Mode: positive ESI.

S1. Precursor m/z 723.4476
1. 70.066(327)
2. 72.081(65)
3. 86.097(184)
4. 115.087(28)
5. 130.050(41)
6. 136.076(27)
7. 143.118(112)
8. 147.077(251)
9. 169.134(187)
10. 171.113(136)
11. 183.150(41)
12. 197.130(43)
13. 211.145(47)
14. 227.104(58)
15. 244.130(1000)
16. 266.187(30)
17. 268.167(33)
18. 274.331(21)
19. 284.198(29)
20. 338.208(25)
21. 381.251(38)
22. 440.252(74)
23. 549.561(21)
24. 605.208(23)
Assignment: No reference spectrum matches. No confident formula. Low-mass fragments fit 171.113 C8H15N2O2+, 169.134 C9H17N2O+, 147.077 C5H11N2O3+, 143.118 C7H15N2O+, 86.097 C5H12N+, 72.081 C4H10N+, 70.066 C4H8N+. Commonly read as 86.097 (leucine or isoleucine immonium), 70.066 (proline immonium), though other structures fit. Retention 284 s.

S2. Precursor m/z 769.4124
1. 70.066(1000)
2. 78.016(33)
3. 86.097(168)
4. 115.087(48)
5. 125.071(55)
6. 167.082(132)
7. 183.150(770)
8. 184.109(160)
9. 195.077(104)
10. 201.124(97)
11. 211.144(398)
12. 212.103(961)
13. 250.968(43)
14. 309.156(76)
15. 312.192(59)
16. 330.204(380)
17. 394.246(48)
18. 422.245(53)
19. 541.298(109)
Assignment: C34H57N8O12+; most likely C34H56N8O12 as [M+H]+. No structure assigned. Retention 288 s.
Annotated peaks: m/z 70.066 C4H8N+; m/z 86.097 C5H12N+; m/z 115.087 C5H11N2O+; m/z 125.071 C6H9N2O+; m/z 167.082 C8H11N2O2+; m/z 183.150 C10H19N2O+; m/z 184.109 C8H14N3O2+; m/z 195.077 C9H11N2O3+; m/z 201.124 C9H17N2O3+; m/z 211.144 C11H19N2O2+; m/z 212.103 C9H14N3O3+; m/z 309.156 C14H21N4O4+; m/z 312.192 C15H26N3O4+; m/z 394.246 C19H32N5O4+; m/z 422.245 C25H32N3O3+

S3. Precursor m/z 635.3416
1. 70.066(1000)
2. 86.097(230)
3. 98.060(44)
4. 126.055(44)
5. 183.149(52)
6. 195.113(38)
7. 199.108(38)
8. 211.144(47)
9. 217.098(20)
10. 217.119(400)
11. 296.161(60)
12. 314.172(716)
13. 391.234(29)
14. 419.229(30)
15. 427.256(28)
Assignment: C30H47N6O9+; most likely C30H46N6O9 as [M+H]+. No structure assigned. Retention 290 s.
Annotated peaks: m/z 70.066 C4H8N+; m/z 86.097 C5H12N+; m/z 98.060 C5H8NO+; m/z 126.055 C6H8NO2+; m/z 183.149 C10H19N2O+; m/z 211.144 C11H19N2O2+; m/z 217.119 C9H17N2O4+; m/z 296.161 C14H22N3O4+; m/z 314.172 C14H24N3O5+
Chance of each structure for C30H46N6O9 [M+H]+: 0.12 CC(C)CC(NC(=O)C1CCCN1C(=O)C1CCC(=O)N1)C(=O)N1CCCC1C(=O)N1CCCC1C(=O)NC(C(=O)O)C(C)O (in silico); 0.88 other

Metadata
Organism or sample type: Slackia isoflavoniconvertens
MS platform: Q Exactive
Run details: method: C18 reverse phase, positive mode, Q Exactive; medium: diluted BHI (5x) with added chemical compounds; setting: anaerobic culture; time: 48 h; extract: methanol-water (1:1)
Study: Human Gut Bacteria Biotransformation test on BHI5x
